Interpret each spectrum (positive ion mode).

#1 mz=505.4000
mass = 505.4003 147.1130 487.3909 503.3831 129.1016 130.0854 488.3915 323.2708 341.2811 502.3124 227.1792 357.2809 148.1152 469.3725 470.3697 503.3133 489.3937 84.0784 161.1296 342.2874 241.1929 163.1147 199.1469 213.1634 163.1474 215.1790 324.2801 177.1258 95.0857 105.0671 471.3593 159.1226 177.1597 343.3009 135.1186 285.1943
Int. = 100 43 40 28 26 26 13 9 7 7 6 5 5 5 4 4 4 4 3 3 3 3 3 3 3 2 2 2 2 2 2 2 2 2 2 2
ann = [precursor] [C6H15N2O2+] [C30H51N2O3+ (loss of H2O)] - [C6H13N2O+] [C6H12NO2+] - - - - [C17H23+] - - - - - - - - - - - [C15H19+] [C16H21+] [C12H19+] [C16H23+] - - [C7H11+] - [C29H47N2O3+ (loss of CH6O)] - [C8H21N2O2+] - - -
Annotation?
Ion C30H53N2O4+, likely [M+H]+ of C30H52N2O4; structure open. (p = 0.89). Retention 5.2 min.
Chance of each structure for C30H52N2O4 [M+H]+: 0.09 N-epsilon-Lithocholyllysine, CC(CCC(=O)NCCCCC(N)C(=O)O)C1CCC2C3CCC4CC(O)CCC4(C)C3CCC12C; 0.07 CC(CCC(=O)NC(CCCCN)C(=O)O)C1CCC2C3CCC4CC(O)CCC4(C)C3CCC12C (in silico); 0.04 CC(CCC(=O)NC(CCCCN)C(=O)O)C1CCC2C3C(O)CC4CCCCC4(C)C3CCC12C (in silico); 0.80 something else

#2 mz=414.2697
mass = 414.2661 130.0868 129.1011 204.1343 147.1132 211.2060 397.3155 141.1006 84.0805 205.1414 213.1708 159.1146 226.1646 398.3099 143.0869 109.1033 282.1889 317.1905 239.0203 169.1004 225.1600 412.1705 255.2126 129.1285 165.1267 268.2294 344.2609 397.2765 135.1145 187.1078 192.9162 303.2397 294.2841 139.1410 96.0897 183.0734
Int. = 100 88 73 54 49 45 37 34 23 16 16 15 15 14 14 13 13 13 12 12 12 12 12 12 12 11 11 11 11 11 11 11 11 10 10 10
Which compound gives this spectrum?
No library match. Formula: undetermined. Low-mass fragments fit 169.1004 C13H13+, 130.0868 C6H12NO2+, 84.0805 C5H10N+. Often a marker: 84.0805 (lysine or pipecolate immonium); isomers are possible. Retention 5.5 min.

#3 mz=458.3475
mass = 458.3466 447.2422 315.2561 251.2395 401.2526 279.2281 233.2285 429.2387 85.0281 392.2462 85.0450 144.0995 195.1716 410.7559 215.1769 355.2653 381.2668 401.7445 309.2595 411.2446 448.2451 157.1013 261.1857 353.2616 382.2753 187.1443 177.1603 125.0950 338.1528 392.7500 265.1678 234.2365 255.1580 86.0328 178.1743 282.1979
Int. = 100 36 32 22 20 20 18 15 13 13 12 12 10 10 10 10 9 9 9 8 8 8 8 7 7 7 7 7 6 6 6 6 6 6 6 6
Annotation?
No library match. Formula: undetermined. Low-mass fragments fit 157.1013 C12H13+, 85.0281 C4H5O2+. Retention 5.7 min.

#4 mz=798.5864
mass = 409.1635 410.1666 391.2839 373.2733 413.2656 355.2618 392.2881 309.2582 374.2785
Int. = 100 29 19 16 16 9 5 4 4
ann = [C24H25O6+] - [C24H39O4+] [C24H37O3+] - [C24H35O2+] - [C23H33+] -
Annotation?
Tentative composition C48H80NO8+. Another ion of the same compound would help confirm this. (p = 0.84). Retention 5.7 min.

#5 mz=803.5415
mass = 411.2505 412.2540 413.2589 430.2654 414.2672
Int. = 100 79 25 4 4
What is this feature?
Composition C48H76NaO8+; not identified further. A better scan would help confirm this. Much of the strong signal is not assigned to this ion. Retention 5.7 min.

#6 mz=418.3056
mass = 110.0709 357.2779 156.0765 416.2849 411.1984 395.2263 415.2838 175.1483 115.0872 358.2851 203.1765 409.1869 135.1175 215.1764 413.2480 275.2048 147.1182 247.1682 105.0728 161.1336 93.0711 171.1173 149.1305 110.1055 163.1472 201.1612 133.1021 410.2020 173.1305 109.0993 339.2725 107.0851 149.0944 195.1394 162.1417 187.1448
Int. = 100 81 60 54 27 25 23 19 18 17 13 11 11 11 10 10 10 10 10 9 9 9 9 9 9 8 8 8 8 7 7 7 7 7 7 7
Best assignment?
Ion C24H40N3O3+, likely [M+H]+ of C24H39N3O3; structure open. Retention 6.0 min.

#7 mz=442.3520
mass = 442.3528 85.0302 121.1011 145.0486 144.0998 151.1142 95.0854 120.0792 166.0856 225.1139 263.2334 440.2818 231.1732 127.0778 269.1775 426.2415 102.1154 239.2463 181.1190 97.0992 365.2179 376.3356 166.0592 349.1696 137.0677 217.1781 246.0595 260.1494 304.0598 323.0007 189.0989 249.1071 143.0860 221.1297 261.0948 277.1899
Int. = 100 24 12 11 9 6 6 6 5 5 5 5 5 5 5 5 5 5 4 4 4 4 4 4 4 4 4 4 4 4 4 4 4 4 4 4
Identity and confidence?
Tentative composition C25H48NO5+. A better scan would help confirm this. Retention 6.2 min.

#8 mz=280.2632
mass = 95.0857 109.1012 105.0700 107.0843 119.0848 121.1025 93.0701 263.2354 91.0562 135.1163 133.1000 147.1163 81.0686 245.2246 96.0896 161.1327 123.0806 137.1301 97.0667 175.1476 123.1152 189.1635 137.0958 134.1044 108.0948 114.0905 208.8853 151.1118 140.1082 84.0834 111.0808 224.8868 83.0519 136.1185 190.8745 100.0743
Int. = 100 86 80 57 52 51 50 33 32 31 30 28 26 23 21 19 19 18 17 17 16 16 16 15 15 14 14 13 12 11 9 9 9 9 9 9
ann = [C7H11+ (loss of C11H23NO)] [C8H13+ (loss of C10H21NO)] [C8H9+ (loss of C10H25NO)] - [C9H11+ (loss of C9H23NO)] - [C7H9+ (loss of C11H25NO)] [C18H31O+ (loss of NH3)] - [C10H15+ (loss of C8H19NO)] [C10H13+ (loss of C8H21NO)] [C11H15+ (loss of C7H19NO)] - - - - [C8H11O+ (loss of C10H23N)] - - - - - [C9H13O+ (loss of C9H21N)] - - [C6H12NO+ (loss of C12H22)] - [C10H15O+ (loss of C8H19N)] - - [C7H11O+ (loss of C11H23N)] - - - - -
Identity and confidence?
Probably FA 18:2 amide, C18H33NO, as [M+H]+. (p = 0.72). Retention 7.4 min.

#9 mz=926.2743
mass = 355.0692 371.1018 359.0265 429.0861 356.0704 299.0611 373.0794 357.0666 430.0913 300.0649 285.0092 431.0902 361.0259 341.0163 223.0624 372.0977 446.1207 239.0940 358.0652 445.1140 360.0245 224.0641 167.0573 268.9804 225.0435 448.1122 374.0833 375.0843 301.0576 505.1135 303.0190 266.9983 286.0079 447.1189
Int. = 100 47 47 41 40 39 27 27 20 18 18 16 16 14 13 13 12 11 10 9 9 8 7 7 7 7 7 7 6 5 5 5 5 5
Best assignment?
Likely siloxane background ion. (p = 0.95). Retention 10.4 min.

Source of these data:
Organism or sample type: Mus musculus
MS platform: impact
This injection: method: C18 RP-UHPLC, Bruker Maxis Impact, positive ESI; extract: methanol-water (1:1); material: caecum tissue; health: healthy
Data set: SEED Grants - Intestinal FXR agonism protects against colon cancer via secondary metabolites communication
Keywords: SEED Grants, Mouse, GNPS, Metabolomics
